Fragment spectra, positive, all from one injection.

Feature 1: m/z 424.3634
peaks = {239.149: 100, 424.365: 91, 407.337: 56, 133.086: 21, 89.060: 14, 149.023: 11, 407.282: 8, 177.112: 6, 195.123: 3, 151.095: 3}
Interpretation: [M+NH4]+ of C22H46O6; probably Laureth-5, CCCCCCCCCCCCOCCOCCOCCOCCOCCO or a near isomer. Likely class: Organooxygen compounds. Retention 1.7 min.
Chance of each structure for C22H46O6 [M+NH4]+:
Laureth-5, CCCCCCCCCCCCOCCOCCOCCOCCOCCO 0.78
CCCCCCCCCCC(C)OCCOCCOCCOCCOCCO 0.04
none of these 0.18
Peak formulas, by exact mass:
m/z 424.365 C22H50NO6+ precursor
m/z 407.337 C22H47O6+ (loss of NH3)
m/z 239.149 C10H23O6+

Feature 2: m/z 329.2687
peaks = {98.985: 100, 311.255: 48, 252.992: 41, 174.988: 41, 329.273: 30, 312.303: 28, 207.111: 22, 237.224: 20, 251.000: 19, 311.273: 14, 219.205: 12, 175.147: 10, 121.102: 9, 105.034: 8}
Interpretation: Ion formula C19H37O4+; adduct and structure open. A better scan would help confirm this. Retention 1.9 min.

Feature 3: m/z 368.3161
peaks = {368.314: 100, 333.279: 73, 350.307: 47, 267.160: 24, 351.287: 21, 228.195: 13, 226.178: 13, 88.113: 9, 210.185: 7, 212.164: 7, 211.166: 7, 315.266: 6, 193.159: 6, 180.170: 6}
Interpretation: C22H42NO3+; most likely C22H41NO3 as [M+H]+. No structure assigned. Retention 1.6 min.
Peak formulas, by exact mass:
m/z 368.314 C22H42NO3+ precursor
m/z 351.287 C22H39O3+ (loss of NH3)
m/z 350.307 C22H40NO2+ (loss of H2O)
m/z 333.279 C22H37O2+ (loss of H2O + NH3)
m/z 315.266 C22H35O+ (loss of 2 H2O + NH3)
m/z 228.195 C13H26NO2+
m/z 212.164 C12H22NO2+
m/z 210.185 C13H24NO+
m/z 193.159 C13H21O+
m/z 88.113 C5H14N+

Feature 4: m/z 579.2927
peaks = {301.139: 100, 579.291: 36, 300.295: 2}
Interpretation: Ion formula probably C32H44NaO8+. Retention 1.6 min.
Peak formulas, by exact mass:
m/z 579.291 C32H44NaO8+ precursor
m/z 301.139 C16H22NaO4+

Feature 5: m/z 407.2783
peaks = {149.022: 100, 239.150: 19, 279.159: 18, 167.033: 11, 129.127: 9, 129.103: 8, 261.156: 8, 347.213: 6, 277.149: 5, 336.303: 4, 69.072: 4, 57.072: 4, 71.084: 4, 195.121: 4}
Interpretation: C24H39O5+; most likely C24H38O5 as [M+H]+. No structure assigned. Likely class: Benzene and substituted derivatives. A better scan would help confirm this. Retention 1.7 min.
Peak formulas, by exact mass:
m/z 279.159 C16H23O4+
m/z 167.033 C8H7O4+
m/z 149.022 C8H5O3+
m/z 129.127 C8H17O+

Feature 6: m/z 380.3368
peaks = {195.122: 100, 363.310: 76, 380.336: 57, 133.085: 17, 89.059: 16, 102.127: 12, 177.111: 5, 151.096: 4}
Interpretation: [M+NH4]+ of C20H42O5; probably 3,6,9,12-Tetraoxatetracosan-1-ol, CCCCCCCCCCCCOCCOCCOCCOCCO or a near isomer. Likely class: Organooxygen compounds. Retention 1.8 min.
Chance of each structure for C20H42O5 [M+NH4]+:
3,6,9,12-Tetraoxatetracosan-1-ol, CCCCCCCCCCCCOCCOCCOCCOCCO 0.79
2-[2-[2-[2-(3-methylundecoxy)ethoxy]ethoxy]ethoxy]ethanol, CCCCCCCCC(C)CCOCCOCCOCCOCCO 0.04
none of these 0.17
Peak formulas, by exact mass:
m/z 380.336 C20H46NO5+ precursor
m/z 363.310 C20H43O5+ (loss of NH3)
m/z 195.122 C8H19O5+

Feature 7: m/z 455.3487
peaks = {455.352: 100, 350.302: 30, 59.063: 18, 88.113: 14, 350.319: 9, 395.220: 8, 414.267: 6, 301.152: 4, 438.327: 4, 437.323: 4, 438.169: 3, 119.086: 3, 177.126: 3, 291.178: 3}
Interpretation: Small ions: 119.086 C9H11+, 88.113 C5H14N+. Retention 1.5 min.

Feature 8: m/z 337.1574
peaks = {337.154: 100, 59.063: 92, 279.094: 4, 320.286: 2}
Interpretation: Ion formula probably C23H22NaO+. This ion alone may not settle the call. Retention 1.5 min.

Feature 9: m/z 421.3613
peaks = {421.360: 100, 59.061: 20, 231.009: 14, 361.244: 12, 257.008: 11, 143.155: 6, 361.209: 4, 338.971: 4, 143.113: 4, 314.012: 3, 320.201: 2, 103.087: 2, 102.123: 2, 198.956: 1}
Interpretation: Small ions: 103.087 C4H11N2O+, 59.061 C2H7N2+. Retention 1.8 min.

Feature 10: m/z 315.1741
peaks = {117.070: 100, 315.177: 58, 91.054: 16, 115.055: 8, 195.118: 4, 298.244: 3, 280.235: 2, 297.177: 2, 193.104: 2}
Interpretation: Candidate ion formulas, none certain: C23H23O+ 0.82; C15H27N2O3S+ 0.18. Assuming C23H23O+: fragment formulas: 117.070 C9H9+, 115.055 C9H7+, 91.054 C7H7+. Retention 1.6 min.

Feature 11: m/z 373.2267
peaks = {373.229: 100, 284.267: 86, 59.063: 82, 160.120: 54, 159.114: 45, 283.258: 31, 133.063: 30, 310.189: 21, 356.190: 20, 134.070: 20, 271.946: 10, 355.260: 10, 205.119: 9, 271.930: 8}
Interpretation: Ion formula probably C25H29N2O+. This ion alone may not settle the call. Much of the strong signal is not assigned to this ion. Retention 1.6 min.

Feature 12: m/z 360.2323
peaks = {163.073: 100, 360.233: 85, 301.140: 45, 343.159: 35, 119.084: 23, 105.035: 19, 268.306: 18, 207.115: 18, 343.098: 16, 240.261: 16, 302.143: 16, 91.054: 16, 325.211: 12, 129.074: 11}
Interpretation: Small ions: 91.054 C7H7+. Possible markers: 91.054 (benzyl or tropylium). Retention 1.5 min.

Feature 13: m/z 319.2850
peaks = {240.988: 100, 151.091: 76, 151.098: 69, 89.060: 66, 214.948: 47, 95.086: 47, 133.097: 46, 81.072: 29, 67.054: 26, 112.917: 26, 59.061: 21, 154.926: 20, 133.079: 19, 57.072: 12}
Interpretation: Ion formula C18H39O4+; adduct and structure open. A better scan would help confirm this. Retention 1.9 min.

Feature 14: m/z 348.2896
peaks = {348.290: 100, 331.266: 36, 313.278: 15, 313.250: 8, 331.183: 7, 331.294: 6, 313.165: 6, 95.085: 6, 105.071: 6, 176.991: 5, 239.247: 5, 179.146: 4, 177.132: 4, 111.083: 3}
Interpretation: Ion formula C22H38NO2+; adduct and structure open. A better scan would help confirm this. Retention 1.5 min.

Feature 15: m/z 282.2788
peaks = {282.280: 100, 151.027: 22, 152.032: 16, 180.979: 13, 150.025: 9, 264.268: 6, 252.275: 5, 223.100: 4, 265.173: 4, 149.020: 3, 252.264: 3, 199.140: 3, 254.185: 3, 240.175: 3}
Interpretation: Ion formula probably C18H36NO+. Retention 1.6 min.

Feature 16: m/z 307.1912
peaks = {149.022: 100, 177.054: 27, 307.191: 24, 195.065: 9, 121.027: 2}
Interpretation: Tentatively 2-O-(3-methylbutyl) 1-O-pentyl benzene-1,2-dicarboxylate, CCCCCOC(=O)c1ccccc1C(=O)OCCC(C)C or a related isomer (C18H26O4, [M+H]+). Likely class: Benzene and substituted derivatives. Retention 1.7 min.
Peak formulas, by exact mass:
m/z 307.191 C18H27O4+ precursor
m/z 195.065 C10H11O4+
m/z 177.054 C10H9O3+
m/z 149.022 C8H5O3+

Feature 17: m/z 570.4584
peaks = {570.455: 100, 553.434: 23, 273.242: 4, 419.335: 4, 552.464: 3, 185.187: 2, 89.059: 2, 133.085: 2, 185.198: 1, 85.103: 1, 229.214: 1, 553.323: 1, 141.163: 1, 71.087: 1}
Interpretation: Ion formula probably C29H64NO9+. The call may need more than this one scan. Retention 1.6 min.

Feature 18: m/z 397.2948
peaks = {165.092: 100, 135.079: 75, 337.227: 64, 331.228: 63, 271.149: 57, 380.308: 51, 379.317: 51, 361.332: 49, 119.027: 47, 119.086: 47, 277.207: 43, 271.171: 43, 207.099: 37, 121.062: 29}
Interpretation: Ion formula probably C23H41O5+. Retention 1.6 min.

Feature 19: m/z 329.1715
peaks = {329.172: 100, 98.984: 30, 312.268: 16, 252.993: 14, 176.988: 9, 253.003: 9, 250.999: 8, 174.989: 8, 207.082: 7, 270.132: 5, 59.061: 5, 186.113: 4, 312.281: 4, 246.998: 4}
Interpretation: Ion formula C18H26NaO4+; adduct and structure open. This ion alone may not settle the call. Retention 1.6 min.

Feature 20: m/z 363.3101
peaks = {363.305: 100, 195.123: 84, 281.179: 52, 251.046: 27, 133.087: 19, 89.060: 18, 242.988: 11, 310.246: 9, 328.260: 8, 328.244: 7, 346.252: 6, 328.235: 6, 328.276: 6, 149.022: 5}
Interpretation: Small ions: 133.087 C6H13O3+, 89.060 C4H9O2+. Possible markers: 133.087 (polyethylene glycol unit), 89.060 (polyethylene glycol unit). Retention 1.8 min.

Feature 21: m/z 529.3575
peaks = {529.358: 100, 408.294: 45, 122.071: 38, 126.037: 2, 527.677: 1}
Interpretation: C30H49N4O2S+; most likely C30H49N4O2S as [M]+. No structure assigned. Likely class: Diazines. Retention 1.9 min.
Chance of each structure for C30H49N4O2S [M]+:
CCCCCCCCC=CCCCCCCCC(=O)OCCc1sc[n+](Cc2cnc(C)nc2N)c1C (in silico) 0.14
none of these 0.86
Peak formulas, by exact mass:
m/z 529.358 C30H49N4O2S+ precursor
m/z 408.294 C24H42NO2S+
m/z 126.037 C6H8NS+
m/z 122.071 C6H8N3+

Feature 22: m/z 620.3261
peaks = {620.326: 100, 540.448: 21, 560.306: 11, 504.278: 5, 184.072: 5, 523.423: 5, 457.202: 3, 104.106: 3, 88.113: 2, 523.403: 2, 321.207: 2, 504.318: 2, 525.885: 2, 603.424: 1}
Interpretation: Neutral losses: C2H4O2 to 560.306. Small ions: 88.113 C5H14N+. Retention 1.6 min.

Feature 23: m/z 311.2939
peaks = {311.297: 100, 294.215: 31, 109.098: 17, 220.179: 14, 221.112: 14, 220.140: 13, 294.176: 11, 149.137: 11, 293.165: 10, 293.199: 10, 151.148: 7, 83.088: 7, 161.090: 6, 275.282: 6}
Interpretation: Small ions: 151.148 C11H19+. Retention 1.8 min.

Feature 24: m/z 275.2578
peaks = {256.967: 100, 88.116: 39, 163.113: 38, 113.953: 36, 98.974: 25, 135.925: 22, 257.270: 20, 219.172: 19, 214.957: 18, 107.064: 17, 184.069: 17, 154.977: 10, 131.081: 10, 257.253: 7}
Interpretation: Ion formula probably C16H35O3+. A better scan would help confirm this. Retention 1.9 min.

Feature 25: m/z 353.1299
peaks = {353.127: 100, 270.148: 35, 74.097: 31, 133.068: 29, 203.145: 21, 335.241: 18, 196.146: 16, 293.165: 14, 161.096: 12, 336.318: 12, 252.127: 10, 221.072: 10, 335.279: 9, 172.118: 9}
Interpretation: Small ions: 172.118 C6H14N5O+, 74.097 C4H12N+. Retention 1.5 min.

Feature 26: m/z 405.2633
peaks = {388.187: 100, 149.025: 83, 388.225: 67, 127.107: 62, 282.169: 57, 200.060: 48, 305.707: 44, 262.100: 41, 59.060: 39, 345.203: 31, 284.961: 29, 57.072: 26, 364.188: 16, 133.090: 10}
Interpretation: Ion formula probably C24H37O5+. A better scan would help confirm this. Retention 1.8 min.

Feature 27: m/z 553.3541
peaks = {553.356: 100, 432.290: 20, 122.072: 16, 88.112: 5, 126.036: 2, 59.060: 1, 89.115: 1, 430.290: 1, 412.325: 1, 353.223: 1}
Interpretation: Small ions: 88.112 C5H14N+, 59.060 C2H7N2+. Retention 1.8 min.

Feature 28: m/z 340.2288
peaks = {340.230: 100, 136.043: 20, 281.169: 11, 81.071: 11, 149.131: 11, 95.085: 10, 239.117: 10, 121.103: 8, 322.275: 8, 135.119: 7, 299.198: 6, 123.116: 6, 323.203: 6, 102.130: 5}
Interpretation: Ion formula probably C19H34NO2S+. A better scan would help confirm this. Retention 1.8 min.

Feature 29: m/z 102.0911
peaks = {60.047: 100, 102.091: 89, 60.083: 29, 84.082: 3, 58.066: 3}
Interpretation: Ion formula probably C5H12NO+. Retention 1.7 min.

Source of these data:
Sample origin: Homo sapiens
This injection: time: 24 h; strain: HuH-7 Lok; genotype: empty vector control; method: positive mode QTOF lipidomics; medium: delipidated serum DMEM; treatment: oleic acid 200 uM; material: cultured hepatoma cells
Project: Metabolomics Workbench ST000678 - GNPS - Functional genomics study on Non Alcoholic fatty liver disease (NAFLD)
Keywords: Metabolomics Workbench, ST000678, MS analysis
